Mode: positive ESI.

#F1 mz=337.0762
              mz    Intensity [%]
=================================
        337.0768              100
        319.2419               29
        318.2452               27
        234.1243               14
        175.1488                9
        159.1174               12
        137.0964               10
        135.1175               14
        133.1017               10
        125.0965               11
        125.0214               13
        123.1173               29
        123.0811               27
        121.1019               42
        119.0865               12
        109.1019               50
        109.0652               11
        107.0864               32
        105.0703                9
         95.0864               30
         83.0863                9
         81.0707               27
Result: Small ions: 159.1174 C12H15+, 135.1175 C10H15+, 133.1017 C10H13+, 123.1173 C9H15+, 123.0811 C8H11O+, 121.1019 C9H13+, 119.0865 C9H11+, 109.1019 C8H13+, 107.0864 C8H11+, 105.0703 C8H9+, 95.0864 C7H11+, 83.0863 C6H11+, 81.0707 C6H9+. Formula candidates: C18H19Cl2O2+ (score 0.24, explains 80%); C12H17O11+ (score 0.11, explains 80%). RT 1164 s.

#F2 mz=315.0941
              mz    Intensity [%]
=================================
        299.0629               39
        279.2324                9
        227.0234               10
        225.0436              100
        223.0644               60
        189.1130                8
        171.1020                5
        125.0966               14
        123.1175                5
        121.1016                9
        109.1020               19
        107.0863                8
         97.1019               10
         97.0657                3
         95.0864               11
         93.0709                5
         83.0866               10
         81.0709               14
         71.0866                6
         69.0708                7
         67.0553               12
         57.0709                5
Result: Reads as siloxane background ion. (p = 0.95). RT 1164 s.

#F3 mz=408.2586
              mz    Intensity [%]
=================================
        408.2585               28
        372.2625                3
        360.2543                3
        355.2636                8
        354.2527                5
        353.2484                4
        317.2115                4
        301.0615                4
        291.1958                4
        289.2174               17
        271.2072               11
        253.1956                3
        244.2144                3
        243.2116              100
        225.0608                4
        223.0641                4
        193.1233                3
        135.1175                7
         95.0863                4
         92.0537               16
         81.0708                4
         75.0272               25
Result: Ion formula probably C23H38NO3S+. (p = 0.57). RT 1159 s.
Peak formulas, by exact mass: 75.0272 C3H7S+; 92.0537 C3H10NS+; 135.1175 C10H15+; 243.2116 C18H27+; 271.2072 C19H27O+; 289.2174 C19H29O2+; 291.1958 C18H27O3+; 317.2115 C20H29O3+ (loss of C3H9NS); 408.2585 C23H38NO3S+ precursor
Candidates for C23H37NO3S [M+H]+, with the chance of each: CSCCNC(=O)C1CC23CCC4C(C)(C(=O)O)CCCC4(C)C2CCC1C3 (in silico) 11%; other 89%

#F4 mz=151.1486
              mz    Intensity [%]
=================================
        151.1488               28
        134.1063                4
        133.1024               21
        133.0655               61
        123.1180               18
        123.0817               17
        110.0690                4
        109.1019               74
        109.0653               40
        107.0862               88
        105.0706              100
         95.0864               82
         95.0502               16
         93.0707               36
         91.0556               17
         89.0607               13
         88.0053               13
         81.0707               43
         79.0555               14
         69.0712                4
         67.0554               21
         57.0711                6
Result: The ion is C11H19+. (p = 1.00). RT 1145 s.
Peak formulas, by exact mass: 57.0711 C4H9+ (loss of C7H10); 67.0554 C5H7+ (loss of C6H12); 79.0555 C6H7+ (loss of C5H12); 81.0707 C6H9+ (loss of C5H10); 93.0707 C7H9+ (loss of C4H10); 95.0864 C7H11+ (loss of C4H8); 107.0862 C8H11+ (loss of C3H8); 109.1019 C8H13+ (loss of C3H6); 123.1180 C9H15+ (loss of C2H4); 151.1488 C11H19+ precursor

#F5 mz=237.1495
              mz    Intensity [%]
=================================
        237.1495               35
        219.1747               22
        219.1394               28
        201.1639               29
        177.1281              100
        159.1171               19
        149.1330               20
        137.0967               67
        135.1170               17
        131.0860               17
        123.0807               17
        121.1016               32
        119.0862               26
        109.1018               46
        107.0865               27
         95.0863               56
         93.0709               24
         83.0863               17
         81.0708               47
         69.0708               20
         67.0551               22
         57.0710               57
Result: C14H21O3+; most likely C14H20O3 as [M+H]+. No structure assigned. (p = 0.71). RT 1169 s.
Peak formulas, by exact mass: 57.0710 C4H9+; 67.0551 C5H7+; 69.0708 C5H9+; 81.0708 C6H9+; 83.0863 C6H11+; 93.0709 C7H9+; 95.0863 C7H11+; 107.0865 C8H11+; 109.1018 C8H13+; 119.0862 C9H11+; 121.1016 C9H13+; 123.0807 C8H11O+; 131.0860 C10H11+; 135.1170 C10H15+; 137.0967 C9H13O+; 149.1330 C11H17+ (loss of C3H4O3); 159.1171 C12H15+ (loss of C2H6O3); 177.1281 C12H17O+ (loss of C2H4O2); 219.1394 C14H19O2+ (loss of H2O); 237.1495 C14H21O3+ precursor
Candidates for C14H20O3 [M+H]+, with the chance of each: CC(=O)C=C(C)C12OOC(C=C1C)CC2(C)C 12%; CC(=O)C=C(C)C12OC1(C)C1OC1CC2(C)C 6%; other 82%

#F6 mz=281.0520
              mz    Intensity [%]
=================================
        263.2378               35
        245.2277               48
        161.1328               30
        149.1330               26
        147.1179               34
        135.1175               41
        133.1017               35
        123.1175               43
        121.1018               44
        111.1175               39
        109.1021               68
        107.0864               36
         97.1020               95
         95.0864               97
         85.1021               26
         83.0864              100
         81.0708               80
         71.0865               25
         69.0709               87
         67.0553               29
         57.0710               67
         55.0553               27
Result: Small ions: 71.0865 C5H11+, 69.0709 C5H9+, 67.0553 C5H7+, 57.0710 C4H9+, 55.0553 C4H7+. RT 1149 s.

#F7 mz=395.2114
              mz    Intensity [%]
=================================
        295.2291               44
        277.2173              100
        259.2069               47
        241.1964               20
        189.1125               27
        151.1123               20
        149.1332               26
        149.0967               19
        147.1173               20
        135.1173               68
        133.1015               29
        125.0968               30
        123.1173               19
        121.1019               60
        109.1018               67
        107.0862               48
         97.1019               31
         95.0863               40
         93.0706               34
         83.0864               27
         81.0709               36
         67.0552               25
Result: Small ions: 149.1332 C11H17+, 147.1173 C11H15+, 135.1173 C10H15+, 133.1015 C10H13+, 125.0968 C8H13O+, 123.1173 C9H15+, 121.1019 C9H13+, 109.1018 C8H13+, 107.0862 C8H11+, 97.1019 C7H13+, 95.0863 C7H11+, 93.0706 C7H9+, 83.0864 C6H11+, 81.0709 C6H9+, 67.0552 C5H7+. RT 1145 s.

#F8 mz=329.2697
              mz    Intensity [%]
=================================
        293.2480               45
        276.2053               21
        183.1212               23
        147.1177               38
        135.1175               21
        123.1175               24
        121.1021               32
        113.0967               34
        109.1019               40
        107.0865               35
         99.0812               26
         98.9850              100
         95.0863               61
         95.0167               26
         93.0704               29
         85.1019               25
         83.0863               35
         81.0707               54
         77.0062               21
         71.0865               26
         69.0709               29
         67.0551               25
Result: Ion formula probably C19H37O4+. This spectrum alone may not be enough to confirm it. (p = 0.62). RT 1154 s.
Peak formulas, by exact mass: 67.0551 C5H7+; 69.0709 C5H9+; 71.0865 C5H11+; 81.0707 C6H9+; 83.0863 C6H11+; 85.1019 C6H13+; 93.0704 C7H9+; 95.0863 C7H11+; 99.0812 C6H11O+; 107.0865 C8H11+; 109.1019 C8H13+; 113.0967 C7H13O+; 121.1021 C9H13+; 123.1175 C9H15+; 135.1175 C10H15+; 147.1177 C11H15+; 293.2480 C19H33O2+ (loss of 2 H2O)

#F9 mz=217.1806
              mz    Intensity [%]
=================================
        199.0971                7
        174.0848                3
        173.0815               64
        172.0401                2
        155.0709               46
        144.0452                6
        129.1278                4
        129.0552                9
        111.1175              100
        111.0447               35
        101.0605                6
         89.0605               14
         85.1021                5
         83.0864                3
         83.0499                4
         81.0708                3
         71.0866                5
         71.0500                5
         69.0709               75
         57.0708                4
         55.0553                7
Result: C12H25O3+; most likely C12H24O3 as [M+H]+. No structure assigned. (p = 0.79). RT 1146 s.
Peak formulas, by exact mass: 55.0553 C4H7+; 57.0708 C4H9+; 69.0709 C5H9+; 71.0500 C4H7O+; 71.0866 C5H11+; 85.1021 C6H13+; 101.0605 C5H9O2+; 111.1175 C8H15+
Candidates for C12H24O3 [M+H]+, with the chance of each: CC(C)C(=O)OCC(C)(C)C(O)C(C)C 25%; (1-hydroxy-2,2,4-trimethylpentan-3-yl) 2-methylpropanoate, CC(C)C(=O)OC(C(C)C)C(C)(C)CO 5%; 3-hydroxy-2,4,4-trimethylpentyl 2-methylpropanoate, CC(C)C(=O)OCC(C)C(O)C(C)(C)C 3%; other 67%

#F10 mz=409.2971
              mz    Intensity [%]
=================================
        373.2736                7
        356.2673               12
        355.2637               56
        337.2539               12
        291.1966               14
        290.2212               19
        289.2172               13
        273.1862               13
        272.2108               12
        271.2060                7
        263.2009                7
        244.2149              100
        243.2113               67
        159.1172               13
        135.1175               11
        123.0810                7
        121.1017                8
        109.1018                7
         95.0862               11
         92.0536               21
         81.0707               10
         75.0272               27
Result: Ion formula probably C24H41O5+. (p = 0.86). RT 1160 s.
Peak formulas, by exact mass: 81.0707 C6H9+; 95.0862 C7H11+; 109.1018 C8H13+; 121.1017 C9H13+; 123.0810 C8H11O+; 135.1175 C10H15+; 159.1172 C12H15+; 243.2113 C18H27+; 263.2009 C17H27O2+; 289.2172 C19H29O2+; 291.1966 C18H27O3+; 337.2539 C24H33O+ (loss of H8O4); 355.2637 C24H35O2+ (loss of 3 H2O)
Candidates for C24H40O5 [M+H]+, with the chance of each: Muricholic acid, CC(CCC(=O)O)C1CCC2C3C(O)C(O)C4CC(O)CCC4(C)C3CCC12C 7%; cholic acid, CC(CCC(=O)O)C1CCC2C3C(O)CC4CC(O)CCC4(C)C3CC(O)C12C 3%; other 90%

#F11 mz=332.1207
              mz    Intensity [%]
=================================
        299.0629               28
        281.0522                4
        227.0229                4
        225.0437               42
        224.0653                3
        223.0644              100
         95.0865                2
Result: Reads as siloxane background ion. (p = 0.95). RT 1146 s.

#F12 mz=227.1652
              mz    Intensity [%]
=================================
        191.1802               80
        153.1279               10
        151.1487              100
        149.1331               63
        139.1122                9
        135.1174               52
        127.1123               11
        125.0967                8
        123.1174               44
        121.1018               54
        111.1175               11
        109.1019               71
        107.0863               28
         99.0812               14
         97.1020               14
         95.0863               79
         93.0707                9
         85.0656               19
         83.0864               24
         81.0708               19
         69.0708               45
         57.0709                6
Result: C13H23O3+; most likely C13H22O3 as [M+H]+. No structure assigned. (p = 0.81). RT 1145 s.
Peak formulas, by exact mass: 57.0709 C4H9+; 69.0708 C5H9+; 81.0708 C6H9+; 83.0864 C6H11+; 85.0656 C5H9O+; 93.0707 C7H9+; 95.0863 C7H11+; 97.1020 C7H13+; 99.0812 C6H11O+; 107.0863 C8H11+; 109.1019 C8H13+; 111.1175 C8H15+; 121.1018 C9H13+; 123.1174 C9H15+; 125.0967 C8H13O+; 127.1123 C8H15O+; 135.1174 C10H15+ (loss of C3H8O3); 139.1122 C9H15O+ (loss of C4H8O2); 149.1331 C11H17+ (loss of C2H6O3); 151.1487 C11H19+ (loss of C2H4O3); 153.1279 C10H17O+ (loss of C3H6O2)

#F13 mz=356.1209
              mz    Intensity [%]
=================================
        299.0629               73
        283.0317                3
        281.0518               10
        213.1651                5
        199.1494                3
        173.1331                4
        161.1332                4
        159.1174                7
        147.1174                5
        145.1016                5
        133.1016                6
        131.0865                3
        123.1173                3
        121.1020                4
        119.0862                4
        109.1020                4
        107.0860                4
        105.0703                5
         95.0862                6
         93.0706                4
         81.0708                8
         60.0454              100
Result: Small ions: 147.1174 C11H15+, 145.1016 C11H13+, 133.1016 C10H13+, 105.0703 C8H9+, 95.0862 C7H11+, 81.0708 C6H9+, 60.0454 C2H6NO+. RT 1149 s.

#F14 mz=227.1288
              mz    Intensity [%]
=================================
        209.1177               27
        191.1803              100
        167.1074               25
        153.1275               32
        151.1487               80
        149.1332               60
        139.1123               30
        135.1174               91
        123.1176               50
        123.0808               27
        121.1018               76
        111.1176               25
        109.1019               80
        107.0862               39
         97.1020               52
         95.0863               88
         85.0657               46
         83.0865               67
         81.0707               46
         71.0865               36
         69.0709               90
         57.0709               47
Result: C12H19O4+; most likely C12H18O4 as [M+H]+. No structure assigned. (p = 0.91). RT 1156 s.
Peak formulas, by exact mass: 57.0709 C4H9+; 69.0709 C5H9+; 71.0865 C5H11+; 81.0707 C6H9+; 83.0865 C6H11+; 85.0657 C5H9O+; 95.0863 C7H11+; 97.1020 C7H13+; 107.0862 C8H11+; 109.1019 C8H13+; 111.1176 C8H15+; 121.1018 C9H13+; 123.0808 C8H11O+; 123.1176 C9H15+; 135.1174 C10H15+ (loss of C2H4O4); 139.1123 C9H15O+ (loss of C3H4O3); 149.1332 C11H17+ (loss of CH2O4); 153.1275 C10H17O+ (loss of C2H2O3); 167.1074 C10H15O2+ (loss of C2H4O2); 209.1177 C12H17O3+ (loss of H2O)

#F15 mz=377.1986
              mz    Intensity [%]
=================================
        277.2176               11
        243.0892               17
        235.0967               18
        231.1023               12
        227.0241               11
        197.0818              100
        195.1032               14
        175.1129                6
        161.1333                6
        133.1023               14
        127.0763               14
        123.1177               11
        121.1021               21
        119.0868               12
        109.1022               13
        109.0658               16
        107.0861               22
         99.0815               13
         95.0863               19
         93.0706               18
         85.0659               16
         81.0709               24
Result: Small ions: 161.1333 C12H17+, 133.1023 C10H13+, 127.0763 C7H11O2+, 123.1177 C9H15+, 121.1021 C9H13+, 119.0868 C9H11+, 109.1022 C8H13+, 109.0658 C7H9O+, 107.0861 C8H11+, 99.0815 C6H11O+, 95.0863 C7H11+, 93.0706 C7H9+, 85.0659 C5H9O+, 81.0709 C6H9+. Formula candidates: C21H29O6+ (score 0.25, explains 91%). RT 1160 s.

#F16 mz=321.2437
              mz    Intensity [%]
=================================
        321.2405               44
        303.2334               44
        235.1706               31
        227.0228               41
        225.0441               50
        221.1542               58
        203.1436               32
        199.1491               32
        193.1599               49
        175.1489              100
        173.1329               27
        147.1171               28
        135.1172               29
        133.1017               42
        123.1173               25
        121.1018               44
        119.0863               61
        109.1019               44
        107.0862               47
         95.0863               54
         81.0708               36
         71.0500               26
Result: C20H33O3+; most likely C20H32O3 as [M+H]+. No structure assigned. (p = 0.84). RT 1161 s.
Peak formulas, by exact mass: 71.0500 C4H7O+; 81.0708 C6H9+; 95.0863 C7H11+; 107.0862 C8H11+; 109.1019 C8H13+; 119.0863 C9H11+; 121.1018 C9H13+; 123.1173 C9H15+; 133.1017 C10H13+; 135.1172 C10H15+; 147.1171 C11H15+; 173.1329 C13H17+; 175.1489 C13H19+; 193.1599 C13H21O+; 203.1436 C14H19O+; 221.1542 C14H21O2+; 235.1706 C15H23O2+ (loss of C5H10O); 303.2334 C20H31O2+ (loss of H2O); 321.2405 C20H33O3+ precursor

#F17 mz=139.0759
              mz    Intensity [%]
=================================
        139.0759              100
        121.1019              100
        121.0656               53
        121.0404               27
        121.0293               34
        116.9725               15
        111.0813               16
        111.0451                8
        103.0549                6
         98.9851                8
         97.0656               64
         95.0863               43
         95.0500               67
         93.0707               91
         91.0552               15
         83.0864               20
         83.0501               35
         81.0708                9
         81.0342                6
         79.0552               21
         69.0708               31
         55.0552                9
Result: The ion is C8H11O2+. (p = 1.00). RT 1168 s.
Peak formulas, by exact mass: 55.0552 C4H7+ (loss of C4H4O2); 69.0708 C5H9+ (loss of C3H2O2); 79.0552 C6H7+ (loss of C2H4O2); 81.0342 C5H5O+ (loss of C3H6O); 81.0708 C6H9+ (loss of C2H2O2); 83.0501 C5H7O+ (loss of C3H4O); 83.0864 C6H11+ (loss of C2O2); 91.0552 C7H7+ (loss of CH4O2); 93.0707 C7H9+ (loss of CH2O2); 95.0500 C6H7O+ (loss of C2H4O); 95.0863 C7H11+ (loss of CO2); 97.0656 C6H9O+ (loss of C2H2O); 103.0549 C8H7+ (loss of 2 H2O); 111.0451 C6H7O2+ (loss of C2H4); 111.0813 C7H11O+ (loss of CO); 121.0656 C8H9O+ (loss of H2O); 139.0759 C8H11O2+ precursor

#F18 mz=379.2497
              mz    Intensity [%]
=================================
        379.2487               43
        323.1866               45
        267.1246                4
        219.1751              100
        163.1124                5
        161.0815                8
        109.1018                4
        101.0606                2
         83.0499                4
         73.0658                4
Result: Ion formula probably C22H35O5+. (p = 0.81). RT 1165 s.
Peak formulas, by exact mass: 73.0658 C4H9O+; 83.0499 C5H7O+; 161.0815 C7H13O4+; 163.1124 C11H15O+; 219.1751 C15H23O+; 323.1866 C18H27O5+ (loss of C4H8); 379.2487 C22H35O5+ precursor
Candidates for C22H36O6 [M+H-H2O]+, with the chance of each: CC(C)(C)c1cc(CCC(=O)OCC(CO)(CO)CO)cc(C(C)(C)C)c1O 30%; other 70%

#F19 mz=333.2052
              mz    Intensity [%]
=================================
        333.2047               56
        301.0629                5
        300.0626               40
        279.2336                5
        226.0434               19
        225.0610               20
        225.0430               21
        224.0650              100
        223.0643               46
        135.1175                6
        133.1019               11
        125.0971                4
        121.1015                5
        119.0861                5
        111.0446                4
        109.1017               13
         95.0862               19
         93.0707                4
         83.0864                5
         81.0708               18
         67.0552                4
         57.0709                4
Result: Small ions: 135.1175 C10H15+, 133.1019 C10H13+, 109.1017 C8H13+, 95.0862 C7H11+, 81.0708 C6H9+. RT 1163 s.

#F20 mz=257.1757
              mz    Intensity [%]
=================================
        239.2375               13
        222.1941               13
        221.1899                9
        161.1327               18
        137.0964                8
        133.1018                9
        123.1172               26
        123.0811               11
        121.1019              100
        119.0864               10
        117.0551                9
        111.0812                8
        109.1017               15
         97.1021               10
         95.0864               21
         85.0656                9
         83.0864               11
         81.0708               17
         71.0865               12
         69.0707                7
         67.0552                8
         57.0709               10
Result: C14H25O4+; most likely C14H24O4 as [M+H]+. No structure assigned. (p = 0.80). RT 1164 s.
Peak formulas, by exact mass: 57.0709 C4H9+; 67.0552 C5H7+; 69.0707 C5H9+; 71.0865 C5H11+; 81.0708 C6H9+; 83.0864 C6H11+; 85.0656 C5H9O+; 95.0864 C7H11+; 97.1021 C7H13+; 109.1017 C8H13+; 111.0812 C7H11O+; 117.0551 C5H9O3+; 119.0864 C9H11+; 121.1019 C9H13+; 123.0811 C8H11O+; 123.1172 C9H15+; 133.1018 C10H13+; 137.0964 C9H13O+; 161.1327 C12H17+ (loss of C2H8O4)

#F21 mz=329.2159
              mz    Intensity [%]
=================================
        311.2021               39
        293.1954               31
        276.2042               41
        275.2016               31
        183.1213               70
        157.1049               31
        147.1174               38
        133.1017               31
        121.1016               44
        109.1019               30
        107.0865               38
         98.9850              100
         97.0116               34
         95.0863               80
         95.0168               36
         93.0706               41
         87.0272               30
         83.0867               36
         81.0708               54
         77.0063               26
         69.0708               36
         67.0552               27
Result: Precursor loses 2 H2O to 293.1954. Small ions: 121.1016 C9H13+, 109.1019 C8H13+, 107.0865 C8H11+, 95.0863 C7H11+, 93.0706 C7H9+, 83.0867 C6H11+, 81.0708 C6H9+, 69.0708 C5H9+, 67.0552 C5H7+. RT 1158 s.

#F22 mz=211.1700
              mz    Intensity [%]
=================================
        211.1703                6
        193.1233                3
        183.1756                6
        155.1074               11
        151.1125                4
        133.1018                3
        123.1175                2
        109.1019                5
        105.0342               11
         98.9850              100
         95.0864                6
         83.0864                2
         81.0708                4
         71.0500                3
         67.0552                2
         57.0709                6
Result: The ion is C13H23O2+. Some main peaks are unassigned, so the spectrum may be mixed. RT 1157 s.

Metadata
Species: Mus musculus
Mass spectrometer: Q-Exactive
Study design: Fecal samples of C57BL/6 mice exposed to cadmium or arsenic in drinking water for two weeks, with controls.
Strain: C57BL/6
Time: 2 weeks exposure
Method: nanoLC Q-Exactive positive DDA
Medium: drinking water
Material: feces
Project: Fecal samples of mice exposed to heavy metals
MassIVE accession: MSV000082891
